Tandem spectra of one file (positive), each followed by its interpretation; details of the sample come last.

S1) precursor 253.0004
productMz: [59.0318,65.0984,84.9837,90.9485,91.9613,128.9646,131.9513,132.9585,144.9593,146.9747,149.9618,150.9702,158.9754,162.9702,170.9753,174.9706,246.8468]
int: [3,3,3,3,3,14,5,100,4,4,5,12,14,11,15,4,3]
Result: Likely inorganic or metal-containing ion. Observed at 0.8 min.

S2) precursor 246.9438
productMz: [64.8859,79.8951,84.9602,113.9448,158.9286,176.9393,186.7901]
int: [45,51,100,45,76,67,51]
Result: Likely inorganic or metal-containing ion. Observed at 7.1 min.

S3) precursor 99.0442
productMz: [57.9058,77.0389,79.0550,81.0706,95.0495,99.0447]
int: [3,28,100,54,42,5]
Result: Tentative composition C5H7O2+. Much of the strong signal is not assigned to this ion. Observed at 0.7 min.

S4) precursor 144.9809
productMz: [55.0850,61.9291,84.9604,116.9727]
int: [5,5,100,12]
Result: Likely inorganic or metal-containing ion. Observed at 11.4 min.

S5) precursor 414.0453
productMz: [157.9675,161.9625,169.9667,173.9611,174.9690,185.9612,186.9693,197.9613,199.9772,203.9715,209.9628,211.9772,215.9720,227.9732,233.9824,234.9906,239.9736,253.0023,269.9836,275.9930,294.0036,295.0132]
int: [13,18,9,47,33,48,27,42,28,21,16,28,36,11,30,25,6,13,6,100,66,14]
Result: Likely inorganic or metal-containing ion. Observed at 0.7 min.

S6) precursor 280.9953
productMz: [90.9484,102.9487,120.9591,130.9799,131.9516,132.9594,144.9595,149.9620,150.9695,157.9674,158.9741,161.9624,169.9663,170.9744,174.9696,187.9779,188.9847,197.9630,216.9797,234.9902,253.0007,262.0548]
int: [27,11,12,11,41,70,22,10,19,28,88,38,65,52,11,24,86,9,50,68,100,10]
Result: Likely inorganic or metal-containing ion. Observed at 0.6 min.

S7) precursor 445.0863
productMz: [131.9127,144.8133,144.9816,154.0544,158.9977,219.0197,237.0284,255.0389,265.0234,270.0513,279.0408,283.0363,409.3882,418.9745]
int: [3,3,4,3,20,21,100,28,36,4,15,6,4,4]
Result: Losses from the precursor: C6H12O6 to 265.0234. Formula: undetermined. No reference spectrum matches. Observed at 0.7 min.

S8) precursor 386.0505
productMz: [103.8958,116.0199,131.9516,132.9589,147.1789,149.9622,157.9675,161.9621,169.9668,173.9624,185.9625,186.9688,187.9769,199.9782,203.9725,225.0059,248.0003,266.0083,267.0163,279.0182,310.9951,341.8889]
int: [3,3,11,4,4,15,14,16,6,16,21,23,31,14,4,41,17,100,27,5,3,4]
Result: Likely inorganic or metal-containing ion. Observed at 0.8 min.

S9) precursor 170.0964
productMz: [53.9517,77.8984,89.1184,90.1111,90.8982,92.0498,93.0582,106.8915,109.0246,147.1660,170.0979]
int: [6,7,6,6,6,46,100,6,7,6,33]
annotation: [null,null,null,null,null,"C6H6N+ (loss of C6H6)","C6H7N+•",null,null,null,"C12H12N+ precursor"]
Result: Composition C12H12N+; not identified further. Likely class: Benzene and substituted derivatives. This scan alone may not settle the call. Observed at 6.7 min.

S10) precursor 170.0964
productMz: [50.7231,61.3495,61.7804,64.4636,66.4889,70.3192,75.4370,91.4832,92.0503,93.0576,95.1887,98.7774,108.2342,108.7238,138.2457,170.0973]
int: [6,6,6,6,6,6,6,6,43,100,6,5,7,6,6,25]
annotation: [null,null,null,null,null,null,null,null,"C6H6N+ (loss of C6H6)","C6H7N+•",null,null,null,null,null,"C12H12N+ precursor"]
Result: Composition C12H12N+; not identified further. Observed at 13.2 min.

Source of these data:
MS platform: Thermo Fusion
Run type: standard
Material: metabolite standards
Project: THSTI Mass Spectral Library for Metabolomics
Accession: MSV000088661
